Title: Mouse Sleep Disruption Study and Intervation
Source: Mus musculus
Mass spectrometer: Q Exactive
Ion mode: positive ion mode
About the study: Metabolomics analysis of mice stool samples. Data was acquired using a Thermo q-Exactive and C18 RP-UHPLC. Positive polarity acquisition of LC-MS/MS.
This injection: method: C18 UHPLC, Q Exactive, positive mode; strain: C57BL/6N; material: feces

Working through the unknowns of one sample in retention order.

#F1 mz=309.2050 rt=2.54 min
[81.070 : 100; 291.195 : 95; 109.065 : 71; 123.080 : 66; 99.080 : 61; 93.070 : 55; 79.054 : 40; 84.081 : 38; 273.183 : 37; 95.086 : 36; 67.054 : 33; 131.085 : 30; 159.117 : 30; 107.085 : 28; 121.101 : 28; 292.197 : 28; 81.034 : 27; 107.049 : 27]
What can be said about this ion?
Losses from the precursor: H2O to 291.195, 2 H2O to 273.183. Small ions: 159.117 C12H15+, 131.085 C10H11+, 121.101 C9H13+, 107.085 C8H11+, 95.086 C7H11+, 93.070 C7H9+, 84.081 C5H10N+, 81.070 C6H9+, 79.054 C6H7+, 67.054 C5H7+. Formula: undetermined. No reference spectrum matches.

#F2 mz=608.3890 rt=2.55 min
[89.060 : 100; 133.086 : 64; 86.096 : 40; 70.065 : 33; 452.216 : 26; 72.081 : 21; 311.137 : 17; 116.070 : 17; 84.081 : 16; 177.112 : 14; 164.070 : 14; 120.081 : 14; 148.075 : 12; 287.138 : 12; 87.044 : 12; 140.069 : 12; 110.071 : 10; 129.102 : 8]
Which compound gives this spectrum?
Ion formula probably C26H58NO14+. Estimated probability 0.78.
Peak assignments: 311.137: C15H21NO6+• | 177.112: C8H17O4+ | 164.070: C9H10NO2+ | 133.086: C6H13O3+ | 89.060: C4H9O2+ | 87.044: C4H7O2+

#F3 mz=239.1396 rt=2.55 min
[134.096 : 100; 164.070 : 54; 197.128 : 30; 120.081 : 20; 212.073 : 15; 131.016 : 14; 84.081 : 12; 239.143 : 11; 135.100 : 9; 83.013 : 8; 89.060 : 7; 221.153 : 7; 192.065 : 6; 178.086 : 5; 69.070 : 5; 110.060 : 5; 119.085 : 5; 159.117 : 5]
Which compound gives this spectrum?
C12H19N2O3+; most likely C12H18N2O3 as [M+H]+. No structure assigned. Class: Carboxylic acids and derivatives. This scan alone may not settle the call. Estimated probability 0.89.
Ranked candidates for C12H18N2O3 [M+H]+: CC(=O)NC(CCCCn1cccc1)C(=O)O (in silico): 16% | none of these: 84%
Peak assignments: 197.128: C10H17N2O2+ (loss of C2H2O) | 178.086: C10H12NO2+ (loss of C2H7NO) | 164.070: C9H10NO2+ (loss of C3H9NO) | 134.096: C9H12N+ (loss of C3H7NO3) | 120.081: C8H10N+ (loss of C4H9NO3) | 119.085: C9H11+ (loss of C3H8N2O3) | 110.060: C6H8NO+ (loss of C6H11NO2) | 84.081: C5H10N+ (loss of C7H9NO3) | 83.013: C4H3O2+ (loss of C8H16N2O) | 69.070: C5H9+ (loss of C7H10N2O3)

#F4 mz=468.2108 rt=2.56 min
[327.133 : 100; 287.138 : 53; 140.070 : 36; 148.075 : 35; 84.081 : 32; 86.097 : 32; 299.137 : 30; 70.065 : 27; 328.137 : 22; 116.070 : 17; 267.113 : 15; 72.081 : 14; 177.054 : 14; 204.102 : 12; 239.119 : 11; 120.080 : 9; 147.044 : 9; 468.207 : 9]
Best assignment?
Ion formula probably C23H31N3NaO6+. This ion alone may not settle the call. Estimated probability 0.61.
Peak assignments: 468.207: C23H31N3NaO6+ precursor | 267.113: C16H15N2O2+ | 239.119: C15H15N2O+ | 204.102: C12H14NO2+ | 177.054: C10H9O3+ | 148.075: C9H10NO+ | 147.044: C9H7O2+ | 140.070: C7H10NO2+ | 120.080: C8H10N+ | 116.070: C5H10NO2+ | 86.097: C5H12N+ | 84.081: C5H10N+ | 72.081: C4H10N+ | 70.065: C4H8N+

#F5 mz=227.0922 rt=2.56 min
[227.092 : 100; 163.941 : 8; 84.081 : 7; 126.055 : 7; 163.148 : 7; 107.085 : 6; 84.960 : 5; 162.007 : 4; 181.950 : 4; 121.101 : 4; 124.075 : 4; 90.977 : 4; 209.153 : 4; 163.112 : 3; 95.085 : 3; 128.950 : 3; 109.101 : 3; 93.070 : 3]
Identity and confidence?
Small ions: 121.101 C9H13+, 109.101 C8H13+, 107.085 C8H11+, 95.085 C7H11+, 93.070 C7H9+, 84.081 C5H10N+. Formula: undetermined. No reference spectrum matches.

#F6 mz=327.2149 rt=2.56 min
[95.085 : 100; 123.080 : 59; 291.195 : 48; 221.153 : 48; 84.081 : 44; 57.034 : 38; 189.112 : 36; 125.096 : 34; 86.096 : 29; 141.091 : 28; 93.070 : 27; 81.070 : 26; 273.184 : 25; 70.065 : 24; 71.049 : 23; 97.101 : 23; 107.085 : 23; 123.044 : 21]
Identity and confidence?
Losses from the precursor: 2 H2O to 291.195, 3 H2O to 273.184. Small ions: 123.044 C7H7O2+, 107.085 C8H11+, 97.101 C7H13+, 95.085 C7H11+, 93.070 C7H9+, 86.096 C5H12N+, 84.081 C5H10N+, 81.070 C6H9+, 71.049 C4H7O+, 70.065 C4H8N+, 57.034 C3H5O+. Formula: undetermined. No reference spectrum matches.

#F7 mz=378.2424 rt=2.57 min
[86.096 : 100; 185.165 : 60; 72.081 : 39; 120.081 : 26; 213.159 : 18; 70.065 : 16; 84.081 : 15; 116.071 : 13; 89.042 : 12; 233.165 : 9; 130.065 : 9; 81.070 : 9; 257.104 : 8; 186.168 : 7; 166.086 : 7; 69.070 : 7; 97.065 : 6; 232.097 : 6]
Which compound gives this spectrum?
Small ions: 130.065 C9H8N+, 120.081 C8H10N+, 116.071 C5H10NO2+, 86.096 C5H12N+, 84.081 C5H10N+, 81.070 C6H9+, 72.081 C4H10N+, 70.065 C4H8N+, 69.070 C5H9+. Ranked ion formulas (unconfirmed): C17H36N3O4S+ (score 0.10, explains 87%). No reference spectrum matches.

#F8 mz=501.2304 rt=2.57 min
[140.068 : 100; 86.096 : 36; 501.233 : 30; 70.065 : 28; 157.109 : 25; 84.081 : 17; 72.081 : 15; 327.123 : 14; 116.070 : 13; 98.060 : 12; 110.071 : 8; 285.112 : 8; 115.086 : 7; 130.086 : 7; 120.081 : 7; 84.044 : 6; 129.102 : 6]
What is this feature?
Small ions: 120.081 C8H10N+, 116.070 C5H10NO2+, 115.086 C5H11N2O+, 86.096 C5H12N+, 84.081 C5H10N+, 84.044 C4H6NO+, 72.081 C4H10N+, 70.065 C4H8N+. Formula: undetermined. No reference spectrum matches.

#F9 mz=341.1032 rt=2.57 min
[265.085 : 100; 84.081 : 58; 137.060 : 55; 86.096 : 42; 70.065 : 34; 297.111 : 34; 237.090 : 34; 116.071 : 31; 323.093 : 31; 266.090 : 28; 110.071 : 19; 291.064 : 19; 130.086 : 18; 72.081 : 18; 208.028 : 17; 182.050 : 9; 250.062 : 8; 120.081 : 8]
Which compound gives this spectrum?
Losses from the precursor: H2O to 323.093. Small ions: 120.081 C8H10N+, 116.071 C5H10NO2+, 110.071 C5H8N3+, 86.096 C5H12N+, 84.081 C5H10N+, 72.081 C4H10N+, 70.065 C4H8N+. Formula: undetermined. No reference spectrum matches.

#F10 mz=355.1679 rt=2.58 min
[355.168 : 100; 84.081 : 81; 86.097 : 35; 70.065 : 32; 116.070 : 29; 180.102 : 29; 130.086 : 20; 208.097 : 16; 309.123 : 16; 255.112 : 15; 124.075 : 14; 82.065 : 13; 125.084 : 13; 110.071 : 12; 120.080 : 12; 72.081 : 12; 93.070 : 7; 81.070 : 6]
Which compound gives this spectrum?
Small ions: 120.080 C8H10N+, 116.070 C5H10NO2+, 93.070 C7H9+, 86.097 C5H12N+, 84.081 C5H10N+, 82.065 C5H8N+, 81.070 C6H9+, 72.081 C4H10N+, 70.065 C4H8N+. Ranked ion formulas (unconfirmed): C17H27N2O4S+ (score 0.27, explains 91%). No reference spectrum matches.

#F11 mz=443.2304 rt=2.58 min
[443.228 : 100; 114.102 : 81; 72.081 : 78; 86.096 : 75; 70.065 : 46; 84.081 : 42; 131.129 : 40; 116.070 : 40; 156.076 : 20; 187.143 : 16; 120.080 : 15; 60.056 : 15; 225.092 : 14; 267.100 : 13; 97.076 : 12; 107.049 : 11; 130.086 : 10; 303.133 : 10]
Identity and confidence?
Small ions: 156.076 C6H10N3O2+, 131.129 C5H15N4+, 120.080 C8H10N+, 116.070 C5H10NO2+, 97.076 C5H9N2+, 86.096 C5H12N+, 84.081 C5H10N+, 72.081 C4H10N+, 70.065 C4H8N+. Formula: undetermined. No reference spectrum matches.

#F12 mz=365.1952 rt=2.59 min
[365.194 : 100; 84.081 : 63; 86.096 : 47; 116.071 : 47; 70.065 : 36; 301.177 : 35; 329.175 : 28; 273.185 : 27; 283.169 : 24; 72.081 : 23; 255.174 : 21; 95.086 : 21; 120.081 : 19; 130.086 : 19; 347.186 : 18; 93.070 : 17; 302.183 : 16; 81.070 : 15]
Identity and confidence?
Losses from the precursor: H2O to 347.186, 2 H2O to 329.175. Small ions: 120.081 C8H10N+, 116.071 C5H10NO2+, 95.086 C7H11+, 93.070 C7H9+, 86.096 C5H12N+, 84.081 C5H10N+, 81.070 C6H9+, 72.081 C4H10N+, 70.065 C4H8N+. Ranked ion formulas (unconfirmed): C21H25N4O2+ (score 0.10, explains 96%). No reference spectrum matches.

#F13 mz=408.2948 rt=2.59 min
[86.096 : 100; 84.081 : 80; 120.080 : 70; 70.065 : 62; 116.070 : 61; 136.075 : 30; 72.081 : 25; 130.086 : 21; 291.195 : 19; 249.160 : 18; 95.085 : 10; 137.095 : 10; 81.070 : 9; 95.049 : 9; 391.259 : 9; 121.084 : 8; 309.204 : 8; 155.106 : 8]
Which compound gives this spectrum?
Ranked ion formulas (unconfirmed): C20H42NO7+ (score 0.67, explains 87%). Assuming C20H42NO7+: peaks explained: 309.204 C18H29O4+, 291.195 C18H27O3+, 155.106 C9H15O2+, 137.095 C9H13O+, 95.085 C7H11+, 95.049 C6H7O+, 81.070 C6H9+. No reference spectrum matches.

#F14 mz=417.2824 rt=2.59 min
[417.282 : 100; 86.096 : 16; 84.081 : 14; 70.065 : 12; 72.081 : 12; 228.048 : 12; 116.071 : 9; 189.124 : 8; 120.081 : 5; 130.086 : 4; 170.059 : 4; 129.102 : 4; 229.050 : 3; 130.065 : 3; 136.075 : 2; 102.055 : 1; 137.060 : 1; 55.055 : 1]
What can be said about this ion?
Small ions: 130.065 C9H8N+, 120.081 C8H10N+, 116.071 C5H10NO2+, 102.055 C4H8NO2+, 86.096 C5H12N+, 84.081 C5H10N+, 72.081 C4H10N+, 70.065 C4H8N+, 55.055 C4H7+. Formula: undetermined. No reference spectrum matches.

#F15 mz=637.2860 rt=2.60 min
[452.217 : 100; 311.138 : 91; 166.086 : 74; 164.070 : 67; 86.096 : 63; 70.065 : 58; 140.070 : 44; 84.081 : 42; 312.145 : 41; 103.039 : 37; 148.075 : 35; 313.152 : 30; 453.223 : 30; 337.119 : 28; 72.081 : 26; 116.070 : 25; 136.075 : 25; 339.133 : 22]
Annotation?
Ion formula probably C33H41N4O9+. Estimated probability 0.74.
Peak assignments: 452.217: C25H30N3O5+ (loss of C8H11NO4) | 339.133: C19H19N2O4+ | 337.119: C19H17N2O4+ | 312.145: C15H22NO6+ | 311.138: C18H19N2O3+ | 166.086: C9H12NO2+ | 164.070: C9H10NO2+ | 148.075: C9H10NO+ | 140.070: C7H10NO2+ | 136.075: C8H10NO+ | 116.070: C5H10NO2+ | 103.039: C4H7O3+ | 86.096: C5H12N+ | 84.081: C5H10N+ | 72.081: C4H10N+ | 70.065: C4H8N+

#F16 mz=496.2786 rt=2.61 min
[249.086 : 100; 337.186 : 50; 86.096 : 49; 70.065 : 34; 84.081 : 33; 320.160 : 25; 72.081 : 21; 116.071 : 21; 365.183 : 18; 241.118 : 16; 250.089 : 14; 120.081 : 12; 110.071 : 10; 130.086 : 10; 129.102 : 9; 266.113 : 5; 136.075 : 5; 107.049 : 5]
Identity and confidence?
Small ions: 120.081 C8H10N+, 116.071 C5H10NO2+, 110.071 C5H8N3+, 86.096 C5H12N+, 84.081 C5H10N+, 72.081 C4H10N+, 70.065 C4H8N+. Formula: undetermined. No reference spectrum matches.

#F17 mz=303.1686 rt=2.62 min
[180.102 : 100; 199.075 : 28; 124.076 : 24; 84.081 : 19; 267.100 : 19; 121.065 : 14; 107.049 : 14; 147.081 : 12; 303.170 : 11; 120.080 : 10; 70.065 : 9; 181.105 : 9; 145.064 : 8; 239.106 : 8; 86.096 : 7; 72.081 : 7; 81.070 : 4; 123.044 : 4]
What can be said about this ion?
Ion formula probably C17H23N2O3+. This scan alone may not settle the call. Estimated probability 0.89.
Peak assignments: 303.170: C17H23N2O3+ precursor | 239.106: C16H15O2+ (loss of CH8N2O) | 199.075: C13H11O2+ (loss of C4H12N2O) | 180.102: C10H14NO2+ (loss of C7H9NO) | 147.081: C10H11O+ (loss of C7H12N2O2) | 145.064: C10H9O+ (loss of C7H14N2O2) | 124.076: C7H10NO+ (loss of C10H13NO2) | 121.065: C8H9O+ (loss of C9H14N2O2) | 120.080: C8H10N+ (loss of C9H13NO3) | 107.049: C7H7O+ (loss of C10H16N2O2) | 86.096: C5H12N+ | 84.081: C5H10N+ | 81.070: C6H9+ | 72.081: C4H10N+ | 70.065: C4H8N+

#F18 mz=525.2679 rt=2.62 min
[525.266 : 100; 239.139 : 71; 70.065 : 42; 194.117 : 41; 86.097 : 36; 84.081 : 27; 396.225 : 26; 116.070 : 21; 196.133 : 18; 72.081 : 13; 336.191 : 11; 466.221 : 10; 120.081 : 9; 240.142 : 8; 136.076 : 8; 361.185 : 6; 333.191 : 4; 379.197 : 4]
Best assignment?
Losses from the precursor: C5H7NO3 to 396.225. Small ions: 136.076 C8H10NO+, 120.081 C8H10N+, 116.070 C5H10NO2+, 86.097 C5H12N+, 84.081 C5H10N+, 72.081 C4H10N+, 70.065 C4H8N+. Ranked ion formulas (unconfirmed): C28H37N4O6+ (score 0.11, explains 98%). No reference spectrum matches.

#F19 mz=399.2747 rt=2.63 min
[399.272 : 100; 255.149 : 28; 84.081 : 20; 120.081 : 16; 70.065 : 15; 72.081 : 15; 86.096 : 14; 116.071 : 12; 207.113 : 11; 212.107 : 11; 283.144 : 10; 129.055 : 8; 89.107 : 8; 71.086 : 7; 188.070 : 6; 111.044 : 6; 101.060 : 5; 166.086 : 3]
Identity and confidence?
Small ions: 129.055 C6H9O3+, 120.081 C8H10N+, 116.071 C5H10NO2+, 111.044 C6H7O2+, 101.060 C5H9O2+, 89.107 C4H13N2+, 86.096 C5H12N+, 84.081 C5H10N+, 72.081 C4H10N+, 71.086 C5H11+, 70.065 C4H8N+. Ranked ion formulas (unconfirmed): C23H35N4O2+ (score 0.25, explains 95%). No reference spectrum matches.

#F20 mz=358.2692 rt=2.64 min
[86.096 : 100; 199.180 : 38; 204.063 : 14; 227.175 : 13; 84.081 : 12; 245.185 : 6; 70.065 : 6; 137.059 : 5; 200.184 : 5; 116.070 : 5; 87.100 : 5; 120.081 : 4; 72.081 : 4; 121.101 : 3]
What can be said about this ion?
Tentatively Leu-Leu-Ile, CCC(C)C(NC(=O)C(CC(C)C)NC(=O)C(N)CC(C)C)C(=O)O or a related isomer (C18H35N3O4, [M+H]+). Estimated probability 0.51.
Peak assignments: 245.185: C12H25N2O3+ (loss of C6H11NO) | 227.175: C12H23N2O2+ (loss of C6H13NO2) | 199.180: C11H23N2O+ (loss of C7H13NO3) | 137.059: C8H9O2+ | 116.070: C5H10NO2+ | 86.096: C5H12N+ | 84.081: C5H10N+ | 70.065: C4H8N+

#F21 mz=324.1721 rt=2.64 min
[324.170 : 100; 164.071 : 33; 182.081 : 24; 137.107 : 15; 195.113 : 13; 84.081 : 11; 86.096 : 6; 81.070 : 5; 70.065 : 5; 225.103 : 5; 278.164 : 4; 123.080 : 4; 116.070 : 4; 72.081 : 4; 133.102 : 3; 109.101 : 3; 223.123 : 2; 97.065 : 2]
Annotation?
Small ions: 137.107 C8H13N2+, 133.102 C10H13+, 116.070 C5H10NO2+, 109.101 C8H13+, 86.096 C5H12N+, 84.081 C5H10N+, 81.070 C6H9+, 72.081 C4H10N+, 70.065 C4H8N+. Formula: undetermined. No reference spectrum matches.

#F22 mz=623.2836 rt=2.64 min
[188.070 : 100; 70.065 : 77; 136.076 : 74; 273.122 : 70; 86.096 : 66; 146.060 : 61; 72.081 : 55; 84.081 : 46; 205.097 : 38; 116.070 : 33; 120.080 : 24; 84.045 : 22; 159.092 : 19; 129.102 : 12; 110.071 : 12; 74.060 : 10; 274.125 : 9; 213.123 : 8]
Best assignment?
Ion formula probably C31H39N6O8+. Estimated probability 0.76.
Peak assignments: 273.122: C15H17N2O3+ | 213.123: C10H17N2O3+ | 205.097: C11H13N2O2+ | 188.070: C11H10NO2+ | 159.092: C10H11N2+ | 146.060: C9H8NO+ | 136.076: C8H10NO+ | 129.102: C6H13N2O+ | 120.080: C8H10N+ | 116.070: C5H10NO2+ | 110.071: C5H8N3+ | 86.096: C5H12N+ | 84.081: C5H10N+ | 84.045: C4H6NO+ | 74.060: C3H8NO+ | 72.081: C4H10N+ | 70.065: C4H8N+

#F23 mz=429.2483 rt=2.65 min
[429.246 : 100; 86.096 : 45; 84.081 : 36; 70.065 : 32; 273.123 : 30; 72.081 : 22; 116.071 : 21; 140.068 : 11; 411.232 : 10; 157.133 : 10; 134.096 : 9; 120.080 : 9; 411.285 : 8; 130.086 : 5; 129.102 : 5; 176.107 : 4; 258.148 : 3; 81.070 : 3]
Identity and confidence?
Small ions: 134.096 C9H12N+, 120.080 C8H10N+, 116.071 C5H10NO2+, 86.096 C5H12N+, 84.081 C5H10N+, 81.070 C6H9+, 72.081 C4H10N+, 70.065 C4H8N+. Ranked ion formulas (unconfirmed): C23H33N4O4+ (score 0.12, explains 91%). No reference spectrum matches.

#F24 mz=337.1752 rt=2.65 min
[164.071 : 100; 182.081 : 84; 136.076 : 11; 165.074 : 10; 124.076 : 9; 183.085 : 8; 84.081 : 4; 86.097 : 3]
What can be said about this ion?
C17H25N2O5+; most likely C17H24N2O5 as [M+H]+. No structure assigned. This scan alone may not settle the call. Estimated probability 0.80.
Peak assignments: 182.081: C9H12NO3+ (loss of C8H13NO2) | 164.071: C9H10NO2+ (loss of C8H15NO3) | 136.076: C8H10NO+ | 124.076: C7H10NO+ | 84.081: C5H10N+

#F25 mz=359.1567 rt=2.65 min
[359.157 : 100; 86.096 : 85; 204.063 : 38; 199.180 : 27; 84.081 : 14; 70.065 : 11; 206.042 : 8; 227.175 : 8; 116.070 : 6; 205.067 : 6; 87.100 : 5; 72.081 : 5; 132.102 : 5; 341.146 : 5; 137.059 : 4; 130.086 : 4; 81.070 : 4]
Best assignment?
C17H24N2NaO5+; most likely C17H24N2O5 as [M+Na]+. No structure assigned. Estimated probability 0.76.
Peak assignments: 359.157: C17H24N2NaO5+ precursor | 341.146: C17H22N2NaO4+ (loss of H2O) | 206.042: C8H9NNaO4+ (loss of C9H15NO) | 204.063: C9H11NNaO3+ (loss of C8H13NO2) | 137.059: C8H9O2+ | 132.102: C6H14NO2+ | 130.086: C6H12NO2+ | 116.070: C5H10NO2+ | 86.096: C5H12N+ | 84.081: C5H10N+ | 81.070: C6H9+ | 72.081: C4H10N+ | 70.065: C4H8N+
